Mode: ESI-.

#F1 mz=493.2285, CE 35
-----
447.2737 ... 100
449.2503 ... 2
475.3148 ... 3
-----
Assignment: Tentative composition C22H37O12-. A better scan would help confirm this. Much of the strong signal is not assigned to this ion. RT = 51.3 min

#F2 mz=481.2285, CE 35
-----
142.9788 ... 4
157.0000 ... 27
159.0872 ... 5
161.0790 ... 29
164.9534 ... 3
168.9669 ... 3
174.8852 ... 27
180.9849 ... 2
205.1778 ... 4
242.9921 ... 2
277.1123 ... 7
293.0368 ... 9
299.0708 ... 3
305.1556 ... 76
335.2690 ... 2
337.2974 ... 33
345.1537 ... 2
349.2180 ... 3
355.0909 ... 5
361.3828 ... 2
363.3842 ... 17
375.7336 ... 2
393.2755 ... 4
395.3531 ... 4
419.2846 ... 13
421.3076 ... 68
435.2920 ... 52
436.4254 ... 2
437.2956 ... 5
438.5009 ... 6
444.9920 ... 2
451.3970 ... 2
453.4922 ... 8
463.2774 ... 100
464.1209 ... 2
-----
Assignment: Tentative composition C21H37O12-. Much of the strong signal is not assigned to this ion. RT = 51.4 min

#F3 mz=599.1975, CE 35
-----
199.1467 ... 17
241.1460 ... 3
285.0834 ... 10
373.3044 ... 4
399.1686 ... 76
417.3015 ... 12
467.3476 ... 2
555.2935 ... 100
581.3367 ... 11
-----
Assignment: Tentative composition C27H35O15-. A better scan would help confirm this. Much of the strong signal is not assigned to this ion. RT = 51.2 min

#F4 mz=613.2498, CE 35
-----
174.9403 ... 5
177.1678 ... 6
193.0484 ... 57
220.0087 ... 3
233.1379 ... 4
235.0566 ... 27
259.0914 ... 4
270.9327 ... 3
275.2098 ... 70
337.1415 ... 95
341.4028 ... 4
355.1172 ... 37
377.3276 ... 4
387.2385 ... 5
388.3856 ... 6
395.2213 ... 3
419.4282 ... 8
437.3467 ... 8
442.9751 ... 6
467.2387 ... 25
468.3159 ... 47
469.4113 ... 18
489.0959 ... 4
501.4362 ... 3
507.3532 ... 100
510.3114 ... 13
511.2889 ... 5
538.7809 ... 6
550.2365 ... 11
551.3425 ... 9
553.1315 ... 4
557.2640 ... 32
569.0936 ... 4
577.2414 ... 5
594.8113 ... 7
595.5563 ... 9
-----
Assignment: C29H32F3N8O4-; most likely C28H31F3N8O2 as [M+HCOO]-. No structure assigned. RT = 50.8 min

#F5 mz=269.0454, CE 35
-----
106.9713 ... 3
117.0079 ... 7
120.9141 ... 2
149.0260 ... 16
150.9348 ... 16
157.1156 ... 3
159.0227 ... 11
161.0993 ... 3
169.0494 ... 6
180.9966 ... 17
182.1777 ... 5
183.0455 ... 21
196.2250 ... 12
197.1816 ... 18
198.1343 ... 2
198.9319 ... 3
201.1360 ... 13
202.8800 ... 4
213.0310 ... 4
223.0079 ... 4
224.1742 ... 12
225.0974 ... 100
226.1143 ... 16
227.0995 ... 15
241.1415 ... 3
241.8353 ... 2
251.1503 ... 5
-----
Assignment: Tentative composition C15H9O5-. Much of the strong signal is not assigned to this ion. RT = 50.0 min

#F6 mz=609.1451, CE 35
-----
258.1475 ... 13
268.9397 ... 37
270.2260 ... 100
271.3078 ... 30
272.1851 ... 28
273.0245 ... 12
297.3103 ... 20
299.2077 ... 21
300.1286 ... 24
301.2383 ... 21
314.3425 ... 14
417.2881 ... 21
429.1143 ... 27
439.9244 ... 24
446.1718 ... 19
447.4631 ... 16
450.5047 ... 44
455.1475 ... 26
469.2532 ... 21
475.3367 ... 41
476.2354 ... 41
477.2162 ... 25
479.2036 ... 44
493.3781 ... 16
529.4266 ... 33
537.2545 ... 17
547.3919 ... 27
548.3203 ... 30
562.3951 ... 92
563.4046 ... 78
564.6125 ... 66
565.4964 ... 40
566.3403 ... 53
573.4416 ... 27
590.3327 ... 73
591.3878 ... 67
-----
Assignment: Tentative composition C27H29O16-. Much of the strong signal is not assigned to this ion. RT = 51.5 min

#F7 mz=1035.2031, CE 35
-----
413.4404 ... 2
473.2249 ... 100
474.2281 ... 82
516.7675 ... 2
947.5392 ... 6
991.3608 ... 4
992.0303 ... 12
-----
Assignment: Tentative composition C48H43O26-. RT = 50.0 min

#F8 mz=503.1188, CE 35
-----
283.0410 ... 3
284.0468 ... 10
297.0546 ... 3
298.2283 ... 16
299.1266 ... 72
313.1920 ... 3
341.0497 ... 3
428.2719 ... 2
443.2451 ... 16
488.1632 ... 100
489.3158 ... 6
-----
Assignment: Composition C24H23O12-; not identified further. A better scan would help confirm this. Much of the strong signal is not assigned to this ion. RT = 51.3 min

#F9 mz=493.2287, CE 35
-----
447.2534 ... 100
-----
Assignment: Composition C22H37O12-; not identified further. A better scan would help confirm this. Much of the strong signal is not assigned to this ion. RT = 50.3 min

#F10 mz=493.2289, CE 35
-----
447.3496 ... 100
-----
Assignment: Composition C22H37O12-; not identified further. A better scan would help confirm this. Much of the strong signal is not assigned to this ion. RT = 50.3 min

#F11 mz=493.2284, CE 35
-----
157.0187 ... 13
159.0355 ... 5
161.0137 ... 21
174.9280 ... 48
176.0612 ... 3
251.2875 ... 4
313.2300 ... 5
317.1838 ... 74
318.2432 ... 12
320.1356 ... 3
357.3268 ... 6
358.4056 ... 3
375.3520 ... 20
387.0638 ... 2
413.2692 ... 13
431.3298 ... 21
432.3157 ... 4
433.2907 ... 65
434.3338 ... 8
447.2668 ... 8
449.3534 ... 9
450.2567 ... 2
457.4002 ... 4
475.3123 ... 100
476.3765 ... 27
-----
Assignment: Composition C22H37O12-; not identified further. A better scan would help confirm this. Much of the strong signal is not assigned to this ion. RT = 50.5 min

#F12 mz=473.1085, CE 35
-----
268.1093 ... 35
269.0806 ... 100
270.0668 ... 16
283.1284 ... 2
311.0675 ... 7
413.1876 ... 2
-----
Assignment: Composition C23H21O11-; not identified further. A better scan would help confirm this. RT = 50.1 min

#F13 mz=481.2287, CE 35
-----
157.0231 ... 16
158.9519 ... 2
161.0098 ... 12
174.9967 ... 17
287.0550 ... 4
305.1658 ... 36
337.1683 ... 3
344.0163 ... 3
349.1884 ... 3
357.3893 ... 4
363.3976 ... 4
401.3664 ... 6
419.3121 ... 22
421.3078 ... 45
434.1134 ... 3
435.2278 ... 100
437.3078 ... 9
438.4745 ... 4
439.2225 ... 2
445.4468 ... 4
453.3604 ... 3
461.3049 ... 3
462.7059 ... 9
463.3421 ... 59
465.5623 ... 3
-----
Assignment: Tentative composition C21H37O12-. Much of the strong signal is not assigned to this ion. RT = 50.8 min

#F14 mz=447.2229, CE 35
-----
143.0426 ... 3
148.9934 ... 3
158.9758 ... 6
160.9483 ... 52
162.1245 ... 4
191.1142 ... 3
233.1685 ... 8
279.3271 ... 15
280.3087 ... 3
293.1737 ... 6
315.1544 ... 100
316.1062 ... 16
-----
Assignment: Tentative composition C21H35O10-. This ion alone may not settle the call. Much of the strong signal is not assigned to this ion. RT = 51.5 min

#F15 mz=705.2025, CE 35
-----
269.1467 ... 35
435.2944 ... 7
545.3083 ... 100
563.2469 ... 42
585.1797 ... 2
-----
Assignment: Composition C33H37O17-; not identified further. A better scan would help confirm this. Much of the strong signal is not assigned to this ion. RT = 50.4 min

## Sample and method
Listed for the study as a whole: Petroselinum crispum, blank sample
Acquired on: LTQ-FT (Thermo Fisher Scientific)
This injection: treatment: cultivation shelf grown, 15N labeled; tissue: shoot; organism: Petroselinum crispum; cultivar: Paramount
Project: LC-MS analysis of parsley
